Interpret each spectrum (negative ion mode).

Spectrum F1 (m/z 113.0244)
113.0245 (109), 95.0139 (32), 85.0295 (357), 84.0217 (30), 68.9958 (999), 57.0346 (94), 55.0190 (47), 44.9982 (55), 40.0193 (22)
Ion C5H5O3-, likely [M-H]- of C5H6O3; structure open. Some main peaks are unassigned, so the spectrum may be mixed. The spectrum may be mixed. It comes off at 5.7 min. Energy setting: 77.

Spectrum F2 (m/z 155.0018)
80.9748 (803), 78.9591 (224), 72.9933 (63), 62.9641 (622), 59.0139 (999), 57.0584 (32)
Reads as inorganic or metal-containing ion. It comes off at 5.7 min. Energy setting: 77.

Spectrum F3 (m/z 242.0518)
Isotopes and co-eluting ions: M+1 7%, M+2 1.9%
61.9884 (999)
Ion formula probably C6H12NO9-. A better scan would help confirm this. It comes off at 5.7 min. Energy setting: 77.

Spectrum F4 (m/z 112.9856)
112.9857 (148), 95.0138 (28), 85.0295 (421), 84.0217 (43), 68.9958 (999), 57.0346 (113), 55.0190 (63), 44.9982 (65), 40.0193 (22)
[M-H]- of C2HF3O2; a weak lead is Trifluoroacetic acid, O=C(O)C(F)(F)F or something close to it. Likely class: Carboxylic acids and derivatives. The spectrum may be mixed. It comes off at 5.7 min. Energy setting: 77.
Ranked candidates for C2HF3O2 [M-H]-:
  Trifluoroacetic acid, O=C(O)C(F)(F)F, p=0.48
  something else, p=0.52
Peak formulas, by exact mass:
  m/z 112.9857 precursor
  m/z 68.9958 CF3-

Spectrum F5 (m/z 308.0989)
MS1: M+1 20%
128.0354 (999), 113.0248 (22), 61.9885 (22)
Ion C11H18NO9-, likely [M-H]- of C11H19NO9; structure open. A better scan would help confirm this. It comes off at 5.7 min. Energy setting: 77.
Ranked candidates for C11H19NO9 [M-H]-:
  NC(CCC(=O)OC1OC(CO)C(O)C(O)C1O)C(=O)O, p=0.30
  NC(CCC(=O)O)C(=O)OCC(O)C(O)C(O)C(O)C=O, p=0.03
  something else, p=0.67
Peak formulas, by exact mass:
  m/z 128.0354 C5H6NO3-

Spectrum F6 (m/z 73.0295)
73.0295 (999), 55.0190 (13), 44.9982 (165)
The ion is C3H5O2-. The spectrum may be mixed. It comes off at 5.8 min. Energy setting: 77.
Peak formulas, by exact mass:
  m/z 73.0295 precursor
  m/z 55.0190 C3H3O-
  m/z 44.9982 CHO2-

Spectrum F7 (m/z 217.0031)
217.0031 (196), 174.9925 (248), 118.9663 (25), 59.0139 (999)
By mass alone: 59.0139 C2H3O2-. Ranked ion formulas (unconfirmed): C4H11O6P2-, score 0.09. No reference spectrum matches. The spectrum may be mixed. It comes off at 5.8 min. Energy setting: 77.

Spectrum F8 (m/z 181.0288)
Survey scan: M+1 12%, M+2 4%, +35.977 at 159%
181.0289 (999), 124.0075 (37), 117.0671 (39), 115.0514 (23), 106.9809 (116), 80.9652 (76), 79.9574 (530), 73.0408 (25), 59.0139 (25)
[M-H]- of C4H10N2O4S, probably 2-[(2-aminoacetyl)amino]ethanesulfonic acid, NCC(=O)NCCS(=O)(=O)O. Likely class: Carboxylic acids and derivatives. It comes off at 5.8 min. Energy setting: 77.
Ranked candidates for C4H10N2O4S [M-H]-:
  2-[(2-aminoacetyl)amino]ethanesulfonic acid, NCC(=O)NCCS(=O)(=O)O, p=0.75
  something else, p=0.25
Peak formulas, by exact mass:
  m/z 181.0289 precursor
  m/z 124.0075 C2H6NO3S- taurine
  m/z 117.0671 C4H9N2O2-
  m/z 115.0514 C4H7N2O2-
  m/z 106.9809 C2H3O3S-
  m/z 80.9652 HO3S-
  m/z 73.0408 C2H5N2O-
  m/z 59.0139 C2H3O2-

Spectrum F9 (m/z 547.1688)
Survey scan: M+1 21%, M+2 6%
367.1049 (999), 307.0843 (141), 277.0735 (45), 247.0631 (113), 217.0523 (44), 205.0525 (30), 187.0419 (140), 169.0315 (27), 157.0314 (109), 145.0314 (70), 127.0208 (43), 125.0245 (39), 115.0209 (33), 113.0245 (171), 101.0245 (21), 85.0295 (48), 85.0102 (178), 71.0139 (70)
Precursor loses C6H12O6 to 367.1049. By mass alone: 113.0245 C5H5O3-, 71.0139 C3H3O2-. Often a marker: 113.0245 (hexuronic acid or hexose fragment); isomers are possible. Formula: undetermined. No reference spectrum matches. It comes off at 5.8 min. Energy setting: 77.

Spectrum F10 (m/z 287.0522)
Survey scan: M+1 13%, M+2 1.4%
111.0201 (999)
Ion C10H11N2O8-, likely [M-H]- of C10H12N2O8; structure open. A better scan would help confirm this. It comes off at 5.8 min. Energy setting: 77.
Ranked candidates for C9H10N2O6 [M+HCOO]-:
  uridine-5'-aldehyde, O=CC1OC(n2ccc(=O)[nH]c2=O)C(O)C1O, p=0.16
  something else, p=0.84
Peak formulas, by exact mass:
  m/z 111.0201 C4H3N2O2-

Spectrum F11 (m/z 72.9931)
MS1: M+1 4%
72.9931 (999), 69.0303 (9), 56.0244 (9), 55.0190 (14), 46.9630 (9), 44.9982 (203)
The ion is C2HO3-. Possibly formed in the source. It comes off at 5.8 min. Energy setting: 77.
Peak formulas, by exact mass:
  m/z 72.9931 precursor
  m/z 44.9982 CHO2-

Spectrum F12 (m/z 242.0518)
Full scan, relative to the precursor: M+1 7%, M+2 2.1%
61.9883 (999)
Ion formula probably C6H12NO9-. A better scan would help confirm this. It comes off at 5.8 min. Energy setting: 77.

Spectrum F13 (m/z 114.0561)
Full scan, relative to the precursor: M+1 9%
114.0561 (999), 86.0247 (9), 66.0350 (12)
C5H9NO2, seen as [M-H]-; assigned to Proline, O=C(O)C1CCCN1. Likely class: Carboxylic acids and derivatives. It comes off at 5.8 min. Energy setting: 77.
Ranked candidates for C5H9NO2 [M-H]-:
  Proline, O=C(O)C1CCCN1, p=0.96
  something else, p=0.04
Peak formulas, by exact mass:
  m/z 114.0561 precursor
  m/z 86.0247 C3H4NO2-
  m/z 66.0350 C4H4N-

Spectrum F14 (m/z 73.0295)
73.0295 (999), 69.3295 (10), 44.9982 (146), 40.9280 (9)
The ion is C3H5O2-. The spectrum may be mixed. It comes off at 5.8 min. Energy setting: 77.
Ranked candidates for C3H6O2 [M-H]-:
  propionate, CCC(=O)O, p=0.05
  Hydroxyacetone, CC(=O)CO, p=0.04
  Methyl acetate, COC(C)=O, p=0.03
  something else, p=0.88
Peak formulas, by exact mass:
  m/z 73.0295 precursor
  m/z 44.9982 CHO2-

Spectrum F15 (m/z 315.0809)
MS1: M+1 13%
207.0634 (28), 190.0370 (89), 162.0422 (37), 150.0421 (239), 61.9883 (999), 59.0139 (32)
Ion formula probably C16H15N2O3S-. Another ion of the same compound would help confirm this. It comes off at 5.9 min. Energy setting: 77.

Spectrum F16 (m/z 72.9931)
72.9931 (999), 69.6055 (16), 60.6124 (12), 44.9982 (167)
The ion is C2HO3-. A better scan would help confirm this. It comes off at 5.9 min. Energy setting: 77.
Ranked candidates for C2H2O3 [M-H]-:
  glyoxylate, O=CC(=O)O, p=0.37
  something else, p=0.63
Peak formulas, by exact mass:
  m/z 72.9931 precursor
  m/z 44.9982 CHO2-

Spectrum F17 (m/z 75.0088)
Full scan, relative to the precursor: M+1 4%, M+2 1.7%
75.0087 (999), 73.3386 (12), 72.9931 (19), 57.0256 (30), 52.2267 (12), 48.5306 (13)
The ion is C2H3O3-. A better scan would help confirm this. It comes off at 5.9 min. Energy setting: 77.

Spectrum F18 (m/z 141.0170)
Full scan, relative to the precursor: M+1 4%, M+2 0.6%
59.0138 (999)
The ion is C4H6NaO4-. Another ion of the same compound would help confirm this. It comes off at 5.9 min. Energy setting: 77.
Peak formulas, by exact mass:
  m/z 59.0138 C2H3O2-

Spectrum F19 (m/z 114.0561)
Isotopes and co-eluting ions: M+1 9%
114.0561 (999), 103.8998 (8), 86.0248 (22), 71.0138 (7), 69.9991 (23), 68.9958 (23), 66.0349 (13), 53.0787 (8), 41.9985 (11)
The ion is C5H8NO2-. It comes off at 5.9 min. Energy setting: 77.

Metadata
Species: Mus musculus
MS platform: Thermo orbitrap exploris 240
Study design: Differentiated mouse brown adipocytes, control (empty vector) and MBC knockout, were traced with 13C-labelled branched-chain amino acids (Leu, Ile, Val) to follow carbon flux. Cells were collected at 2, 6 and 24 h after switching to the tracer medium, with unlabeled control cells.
Material: differentiated brown adipocytes
Treatment: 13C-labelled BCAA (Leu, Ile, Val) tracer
Time: 24 h
Genotype: MBC knockout
Sample metadata: Cell
Project: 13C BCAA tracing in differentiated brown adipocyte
